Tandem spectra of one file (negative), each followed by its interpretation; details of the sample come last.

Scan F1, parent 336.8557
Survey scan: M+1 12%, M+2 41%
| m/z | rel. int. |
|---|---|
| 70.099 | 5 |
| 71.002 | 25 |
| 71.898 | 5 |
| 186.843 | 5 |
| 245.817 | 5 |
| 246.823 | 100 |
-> Likely inorganic or metal-containing ion. (p = 0.80). Observed at 1630 s. Energy setting: 21.5.

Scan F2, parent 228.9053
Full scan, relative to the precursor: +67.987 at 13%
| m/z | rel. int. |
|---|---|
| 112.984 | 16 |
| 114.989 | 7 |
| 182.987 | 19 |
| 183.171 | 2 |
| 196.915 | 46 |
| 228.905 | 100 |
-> Likely inorganic or metal-containing ion. (p = 0.80). Observed at 1631 s. Energy setting: 21.5.

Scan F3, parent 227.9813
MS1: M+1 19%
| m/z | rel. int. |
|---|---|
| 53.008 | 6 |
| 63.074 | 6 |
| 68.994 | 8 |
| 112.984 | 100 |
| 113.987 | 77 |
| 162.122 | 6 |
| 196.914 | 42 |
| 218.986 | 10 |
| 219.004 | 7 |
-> Likely inorganic or metal-containing ion. (p = 0.80). Observed at 1631 s. Energy setting: 21.5.

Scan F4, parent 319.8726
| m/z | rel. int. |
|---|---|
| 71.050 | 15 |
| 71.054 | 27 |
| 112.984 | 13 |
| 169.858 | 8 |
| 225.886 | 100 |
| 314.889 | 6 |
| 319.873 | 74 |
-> Likely inorganic or metal-containing ion. A better scan would help confirm this. (p = 0.78). Observed at 1631 s. Energy setting: 21.5.

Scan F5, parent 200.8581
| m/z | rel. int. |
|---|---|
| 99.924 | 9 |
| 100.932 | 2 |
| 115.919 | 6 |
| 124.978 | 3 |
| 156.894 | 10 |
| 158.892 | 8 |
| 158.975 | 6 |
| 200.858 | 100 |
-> Likely inorganic or metal-containing ion. (p = 0.80) The spectrum may be mixed. Observed at 1632 s. Energy setting: 21.5.

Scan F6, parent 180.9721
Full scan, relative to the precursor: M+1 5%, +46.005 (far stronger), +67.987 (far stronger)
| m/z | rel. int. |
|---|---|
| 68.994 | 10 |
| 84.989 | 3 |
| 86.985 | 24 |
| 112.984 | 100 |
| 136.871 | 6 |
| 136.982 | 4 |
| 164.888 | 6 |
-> Likely inorganic or metal-containing ion. (p = 0.80). Observed at 1632 s. Energy setting: 21.5.

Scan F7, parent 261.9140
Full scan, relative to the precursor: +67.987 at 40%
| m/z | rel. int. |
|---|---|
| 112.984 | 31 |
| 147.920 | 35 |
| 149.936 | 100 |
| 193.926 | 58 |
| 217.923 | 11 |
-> Likely inorganic or metal-containing ion. (p = 0.80). Observed at 1633 s. Energy setting: 21.5.

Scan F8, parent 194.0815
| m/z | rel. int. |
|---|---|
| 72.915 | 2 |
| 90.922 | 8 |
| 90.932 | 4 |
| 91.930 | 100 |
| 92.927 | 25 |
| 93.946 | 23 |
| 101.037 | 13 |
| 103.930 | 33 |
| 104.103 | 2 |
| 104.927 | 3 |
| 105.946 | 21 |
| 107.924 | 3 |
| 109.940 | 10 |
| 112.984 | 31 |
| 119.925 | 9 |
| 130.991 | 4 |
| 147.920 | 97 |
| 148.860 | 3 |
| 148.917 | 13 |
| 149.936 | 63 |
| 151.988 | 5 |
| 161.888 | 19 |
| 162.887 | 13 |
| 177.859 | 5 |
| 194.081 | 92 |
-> Likely inorganic or metal-containing ion. (p = 0.80) The spectrum may be mixed. Observed at 1633 s. Energy setting: 21.5.

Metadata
Organism: Solanum lycopersicum
Acquired on: Thermo Q Exactive Plus Orbitrap
Study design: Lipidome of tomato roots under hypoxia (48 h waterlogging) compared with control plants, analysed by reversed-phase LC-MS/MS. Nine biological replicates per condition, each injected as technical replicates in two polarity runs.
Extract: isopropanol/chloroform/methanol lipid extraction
Material: roots
Treatment: hypoxia (48 h waterlogging)
Strain: Moneymaker
Method: C30 reversed phase, negative mode
Data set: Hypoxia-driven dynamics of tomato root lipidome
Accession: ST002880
